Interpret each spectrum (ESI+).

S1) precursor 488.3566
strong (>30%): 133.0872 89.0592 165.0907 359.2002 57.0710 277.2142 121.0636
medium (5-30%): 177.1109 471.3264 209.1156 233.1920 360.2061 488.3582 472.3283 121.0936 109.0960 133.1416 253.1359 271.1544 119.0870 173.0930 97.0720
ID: Ion formula C26H50NO7+; adduct and structure open. This scan alone may not settle the call. (p = 0.98). Elutes at 43.6 min.
Fragment ions: 488.3582 = C26H50NO7+ precursor; 471.3264 = C26H47O7+ (loss of NH3); 271.1544 = C14H23O5+; 209.1156 = C12H17O3+; 165.0907 = C10H13O2+; 121.0636 = C8H9O+

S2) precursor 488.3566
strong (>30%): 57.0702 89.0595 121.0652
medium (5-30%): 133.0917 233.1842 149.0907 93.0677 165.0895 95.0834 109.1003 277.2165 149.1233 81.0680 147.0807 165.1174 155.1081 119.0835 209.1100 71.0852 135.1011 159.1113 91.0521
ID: Likely CC(C)(C)CC(C)(C)c1ccc(OCCOCCOCCOCCOCCOCCO)cc1 (C26H46O7, [M+NH4]+). This scan alone may not settle the call. (p = 0.73). Elutes at 43.6 min.
Fragment ions: 165.0895 = C10H13O2+; 147.0807 = C10H11O+; 135.1011 = C6H15O3+; 121.0652 = C8H9O+; 109.1003 = C8H13+; 71.0852 = C5H11+; 57.0702 = C4H9+
Structure candidates for C26H46O7 [M+NH4]+, most likely first: CC(C)(C)CC(C)(C)c1ccc(OCCOCCOCCOCCOCCOCCO)cc1 73%; not listed 27%

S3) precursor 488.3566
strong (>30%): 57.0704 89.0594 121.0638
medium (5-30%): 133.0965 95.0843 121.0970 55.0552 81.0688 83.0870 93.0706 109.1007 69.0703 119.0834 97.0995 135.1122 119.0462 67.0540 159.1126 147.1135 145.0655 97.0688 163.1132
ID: Likely CC(C)(C)CC(C)(C)c1ccc(OCCOCCOCCOCCOCCOCCO)cc1 (C26H46O7, [M+NH4]+). This scan alone may not settle the call. (p = 0.73). Elutes at 43.6 min.
Fragment ions: 121.0638 = C8H9O+; 109.1007 = C8H13+; 97.0995 = C7H13+; 95.0843 = C7H11+; 93.0706 = C7H9+; 81.0688 = C6H9+; 69.0703 = C5H9+; 67.0540 = C5H7+; 57.0704 = C4H9+; 55.0552 = C4H7+
Structure candidates for C26H46O7 [M+NH4]+, most likely first: CC(C)(C)CC(C)(C)c1ccc(OCCOCCOCCOCCOCCOCCO)cc1 73%; not listed 27%

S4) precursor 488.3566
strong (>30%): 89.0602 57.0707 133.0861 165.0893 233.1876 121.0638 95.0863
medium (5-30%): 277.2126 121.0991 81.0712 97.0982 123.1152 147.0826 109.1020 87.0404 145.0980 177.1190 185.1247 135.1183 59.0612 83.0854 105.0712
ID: Ion formula probably C26H50NO7+. (p = 0.54). Elutes at 43.6 min.
Fragment ions: 233.1876 = C16H25O+; 165.0893 = C10H13O2+; 123.1152 = C9H15+; 121.0638 = C8H9O+; 95.0863 = C7H11+; 83.0854 = C6H11+; 57.0707 = C4H9+

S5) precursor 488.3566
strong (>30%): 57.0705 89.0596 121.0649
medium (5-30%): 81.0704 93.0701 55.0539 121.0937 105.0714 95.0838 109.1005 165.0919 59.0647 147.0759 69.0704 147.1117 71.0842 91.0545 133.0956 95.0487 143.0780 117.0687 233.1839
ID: Likely CC(C)(C)CC(C)(C)c1ccc(OCCOCCOCCOCCOCCOCCO)cc1 (C26H46O7, [M+NH4]+). This scan alone may not settle the call. (p = 0.73). Elutes at 43.6 min.
Fragment ions: 121.0649 = C8H9O+; 117.0687 = C9H9+; 109.1005 = C8H13+; 95.0838 = C7H11+; 95.0487 = C6H7O+; 93.0701 = C7H9+; 91.0545 = C7H7+; 81.0704 = C6H9+; 71.0842 = C5H11+; 69.0704 = C5H9+; 57.0705 = C4H9+; 55.0539 = C4H7+
Structure candidates for C26H46O7 [M+NH4]+, most likely first: CC(C)(C)CC(C)(C)c1ccc(OCCOCCOCCOCCOCCOCCO)cc1 73%; not listed 27%

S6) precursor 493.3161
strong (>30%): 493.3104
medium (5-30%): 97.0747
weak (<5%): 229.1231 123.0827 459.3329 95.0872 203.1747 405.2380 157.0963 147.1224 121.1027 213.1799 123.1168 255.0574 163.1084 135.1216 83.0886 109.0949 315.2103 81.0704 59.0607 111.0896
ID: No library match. No confident formula. By mass alone: 147.1224 C5H15N4O+, 123.1168 C9H15+, 81.0704 C6H9+, 59.0607 C2H7N2+. Elutes at 43.6 min.

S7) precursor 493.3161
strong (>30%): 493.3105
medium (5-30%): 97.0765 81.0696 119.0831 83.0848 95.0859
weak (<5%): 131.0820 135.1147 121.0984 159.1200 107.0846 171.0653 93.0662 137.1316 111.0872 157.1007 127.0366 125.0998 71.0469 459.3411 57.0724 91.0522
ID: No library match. No confident formula. By mass alone: 157.1007 C12H13+, 137.1316 C10H17+, 107.0846 C8H11+, 97.0765 C5H9N2+, 95.0859 C7H11+, 83.0848 C6H11+, 81.0696 C6H9+. Elutes at 43.6 min.

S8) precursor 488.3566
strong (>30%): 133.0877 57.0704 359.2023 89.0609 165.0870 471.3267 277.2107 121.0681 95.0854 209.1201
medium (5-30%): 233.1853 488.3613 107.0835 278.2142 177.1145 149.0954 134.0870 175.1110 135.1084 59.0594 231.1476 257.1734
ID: Ion formula probably C26H50NO7+. (p = 0.60). Elutes at 43.7 min.
Fragment ions: 488.3613 = C26H50NO7+ precursor; 471.3267 = C26H47O7+ (loss of NH3); 359.2023 = C18H31O7+; 257.1734 = C14H25O4+; 209.1201 = C15H15N+•; 175.1110 = C12H15O+; 149.0954 = C10H13O+; 95.0854 = C7H11+; 57.0704 = C4H9+

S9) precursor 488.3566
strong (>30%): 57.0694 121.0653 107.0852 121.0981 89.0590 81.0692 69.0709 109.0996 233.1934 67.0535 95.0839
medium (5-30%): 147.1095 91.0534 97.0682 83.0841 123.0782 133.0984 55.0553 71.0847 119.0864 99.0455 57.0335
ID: Ion formula C26H50NO7+; adduct and structure open. This scan alone may not settle the call. Elutes at 43.7 min.

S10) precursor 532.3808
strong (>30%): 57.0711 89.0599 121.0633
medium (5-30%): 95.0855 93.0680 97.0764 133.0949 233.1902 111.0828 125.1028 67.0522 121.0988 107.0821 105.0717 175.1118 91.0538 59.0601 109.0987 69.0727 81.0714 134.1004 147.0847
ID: Ion formula C28H54NO8+; adduct and structure open. This scan alone may not settle the call. Elutes at 43.8 min.

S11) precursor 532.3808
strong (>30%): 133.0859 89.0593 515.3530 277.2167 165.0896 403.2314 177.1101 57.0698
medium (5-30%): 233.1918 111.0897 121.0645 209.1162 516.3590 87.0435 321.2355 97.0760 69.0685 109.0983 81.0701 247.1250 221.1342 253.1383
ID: Likely CC(C)(C)CC(C)(C)c1ccc(OCCOCCOCCOCCOCCOCCOCCO)cc1 (C28H50O8, [M+NH4]+). (p = 0.76). Elutes at 43.8 min.
Fragment ions: 515.3530 = C28H51O8+ (loss of NH3); 403.2314 = C20H35O8+; 277.2167 = C18H29O2+; 209.1162 = C12H17O3+; 165.0896 = C10H13O2+; 121.0645 = C8H9O+; 87.0435 = C4H7O2+; 81.0701 = C6H9+; 69.0685 = C5H9+; 57.0698 = C4H9+
Structure candidates for C28H50O8 [M+NH4]+, most likely first: CC(C)(C)CC(C)(C)c1ccc(OCCOCCOCCOCCOCCOCCOCCO)cc1 76%; not listed 24%

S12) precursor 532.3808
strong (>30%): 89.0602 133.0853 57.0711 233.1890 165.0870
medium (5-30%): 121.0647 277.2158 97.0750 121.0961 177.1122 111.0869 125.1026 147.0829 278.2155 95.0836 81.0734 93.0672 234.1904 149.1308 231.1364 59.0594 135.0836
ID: Likely CC(C)(C)CC(C)(C)c1ccc(OCCOCCOCCOCCOCCOCCOCCO)cc1 (C28H50O8, [M+NH4]+). This scan alone may not settle the call. (p = 0.74). Elutes at 43.8 min.
Fragment ions: 277.2158 = C18H29O2+; 233.1890 = C16H25O+; 231.1364 = C15H19O2+; 149.1308 = C11H17+; 121.0647 = C8H9O+
Structure candidates for C28H50O8 [M+NH4]+, most likely first: CC(C)(C)CC(C)(C)c1ccc(OCCOCCOCCOCCOCCOCCOCCO)cc1 74%; not listed 26%

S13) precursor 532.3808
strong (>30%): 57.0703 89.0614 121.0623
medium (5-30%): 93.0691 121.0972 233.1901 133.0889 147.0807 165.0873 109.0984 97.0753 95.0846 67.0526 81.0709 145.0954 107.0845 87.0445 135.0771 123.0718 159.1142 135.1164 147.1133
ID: Ion formula C28H54NO8+; adduct and structure open. This scan alone may not settle the call. Some main peaks are unassigned, so the spectrum may be mixed. Elutes at 43.8 min.

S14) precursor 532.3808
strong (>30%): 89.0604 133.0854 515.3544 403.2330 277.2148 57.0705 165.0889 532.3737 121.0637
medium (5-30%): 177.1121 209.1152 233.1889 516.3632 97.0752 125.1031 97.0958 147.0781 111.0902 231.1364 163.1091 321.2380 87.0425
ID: Ion formula probably C28H54NO8+. (p = 0.57). Elutes at 43.8 min.
Fragment ions: 515.3544 = C28H51O8+ (loss of NH3); 403.2330 = C20H35O8+; 277.2148 = C18H29O2+; 233.1889 = C16H25O+; 231.1364 = C15H19O2+; 209.1152 = C12H17O3+; 165.0889 = C10H13O2+; 121.0637 = C8H9O+; 87.0425 = C4H7O2+; 57.0705 = C4H9+
Structure candidates for C28H50O8 [M+NH4]+, most likely first: CC(C)(C)CC(C)(C)c1ccc(OCCOCCOCCOCCOCCOCCOCCO)cc1 20%; CCCCCCCCc1ccc(OCCOCCOCCOCCOCCOCCOCCO)cc1 13%; not listed 67%

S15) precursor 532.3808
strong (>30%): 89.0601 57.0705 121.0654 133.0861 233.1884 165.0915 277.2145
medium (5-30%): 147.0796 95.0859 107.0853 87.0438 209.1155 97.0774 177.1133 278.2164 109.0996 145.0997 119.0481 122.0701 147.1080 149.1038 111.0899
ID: Likely CC(C)(C)CC(C)(C)c1ccc(OCCOCCOCCOCCOCCOCCOCCO)cc1 (C28H50O8, [M+NH4]+). (p = 0.75). Elutes at 43.9 min.
Fragment ions: 277.2145 = C18H29O2+; 233.1884 = C16H25O+; 209.1155 = C12H17O3+; 147.0796 = C10H11O+; 145.0997 = C11H13+; 121.0654 = C8H9O+; 119.0481 = C8H7O+; 109.0996 = C8H13+; 107.0853 = C8H11+; 95.0859 = C7H11+; 87.0438 = C4H7O2+; 57.0705 = C4H9+
Structure candidates for C28H50O8 [M+NH4]+, most likely first: CC(C)(C)CC(C)(C)c1ccc(OCCOCCOCCOCCOCCOCCOCCO)cc1 75%; not listed 25%

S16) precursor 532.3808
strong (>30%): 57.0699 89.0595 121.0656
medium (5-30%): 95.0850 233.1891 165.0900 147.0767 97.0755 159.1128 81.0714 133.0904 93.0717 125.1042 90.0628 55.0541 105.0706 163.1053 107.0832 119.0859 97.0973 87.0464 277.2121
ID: Tentatively CC(C)(C)CC(C)(C)c1ccc(OCCOCCOCCOCCOCCOCCOCCO)cc1 (C28H50O8, [M+NH4]+). (p = 0.69). Elutes at 43.9 min.
Fragment ions: 233.1891 = C16H25O+; 165.0900 = C10H13O2+; 119.0859 = C9H11+; 105.0706 = C8H9+; 95.0850 = C7H11+; 57.0699 = C4H9+; 55.0541 = C4H7+
Structure candidates for C28H50O8 [M+NH4]+, most likely first: CC(C)(C)CC(C)(C)c1ccc(OCCOCCOCCOCCOCCOCCOCCO)cc1 69%; not listed 31%

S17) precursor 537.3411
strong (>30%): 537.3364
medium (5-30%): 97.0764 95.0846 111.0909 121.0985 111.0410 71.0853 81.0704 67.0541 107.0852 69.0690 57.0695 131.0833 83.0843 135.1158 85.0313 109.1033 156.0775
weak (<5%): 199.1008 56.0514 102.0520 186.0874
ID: Ion formula probably C28H50NaO8+. Another ion of the same compound would help confirm this. (p = 0.89). Elutes at 43.9 min.
Fragment ions: 537.3364 = C28H50NaO8+ precursor; 135.1158 = C10H15+; 111.0410 = C4H8NaO2+; 107.0852 = C8H11+; 95.0846 = C7H11+; 83.0843 = C6H11+; 81.0704 = C6H9+; 71.0853 = C5H11+; 69.0690 = C5H9+; 67.0541 = C5H7+; 57.0695 = C4H9+

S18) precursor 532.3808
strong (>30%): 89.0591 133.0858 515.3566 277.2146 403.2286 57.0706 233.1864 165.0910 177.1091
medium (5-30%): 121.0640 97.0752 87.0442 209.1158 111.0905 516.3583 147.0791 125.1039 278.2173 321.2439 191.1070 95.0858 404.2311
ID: Likely CC(C)(C)CC(C)(C)c1ccc(OCCOCCOCCOCCOCCOCCOCCO)cc1 (C28H50O8, [M+NH4]+). (p = 0.76). Elutes at 43.9 min.
Fragment ions: 515.3566 = C28H51O8+ (loss of NH3); 403.2286 = C20H35O8+; 277.2146 = C18H29O2+; 209.1158 = C12H17O3+; 191.1070 = C12H15O2+; 165.0910 = C10H13O2+; 147.0791 = C10H11O+; 121.0640 = C8H9O+; 95.0858 = C7H11+; 87.0442 = C4H7O2+; 57.0706 = C4H9+
Structure candidates for C28H50O8 [M+NH4]+, most likely first: CC(C)(C)CC(C)(C)c1ccc(OCCOCCOCCOCCOCCOCCOCCO)cc1 76%; not listed 24%

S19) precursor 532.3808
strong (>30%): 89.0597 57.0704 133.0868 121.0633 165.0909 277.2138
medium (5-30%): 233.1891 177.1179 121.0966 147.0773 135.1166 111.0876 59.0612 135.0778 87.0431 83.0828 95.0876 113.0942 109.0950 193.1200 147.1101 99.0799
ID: Ion formula C28H54NO8+; adduct and structure open. This scan alone may not settle the call. (p = 0.98). Elutes at 43.9 min.
Fragment ions: 277.2138 = C18H29O2+; 233.1891 = C16H25O+; 193.1200 = C12H17O2+; 165.0909 = C10H13O2+; 135.1166 = C10H15+; 121.0633 = C8H9O+; 99.0799 = C6H11O+; 87.0431 = C4H7O2+; 57.0704 = C4H9+

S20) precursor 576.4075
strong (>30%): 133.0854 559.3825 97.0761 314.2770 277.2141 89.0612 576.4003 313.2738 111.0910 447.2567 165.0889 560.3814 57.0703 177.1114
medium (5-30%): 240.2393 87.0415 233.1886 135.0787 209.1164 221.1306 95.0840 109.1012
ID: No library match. No confident formula. Losses from the precursor: NH3 to 559.3825. By mass alone: 111.0910 C6H11N2+, 109.1012 C8H13+, 97.0761 C5H9N2+, 57.0703 C4H9+. Elutes at 44.0 min.

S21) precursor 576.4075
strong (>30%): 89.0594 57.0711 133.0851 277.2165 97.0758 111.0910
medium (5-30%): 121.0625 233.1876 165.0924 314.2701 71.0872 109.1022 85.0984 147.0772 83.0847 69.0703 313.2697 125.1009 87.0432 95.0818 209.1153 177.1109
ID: Ion formula C30H58NO9+; adduct and structure open. This scan alone may not settle the call. Elutes at 44.0 min.

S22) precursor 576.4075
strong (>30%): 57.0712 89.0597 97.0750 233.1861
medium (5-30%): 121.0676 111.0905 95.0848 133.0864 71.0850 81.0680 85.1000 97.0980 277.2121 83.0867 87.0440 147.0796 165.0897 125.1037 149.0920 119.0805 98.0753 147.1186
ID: Ion formula probably C30H58NO9+. Elutes at 44.0 min.

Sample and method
Sample origin: Sarcandra hainanensis
Acquired on: 6520B Q-TOF LC/MS
Material: plant extract
Title: UPLC-MS/MS data of Sarcandra hainanensis extract
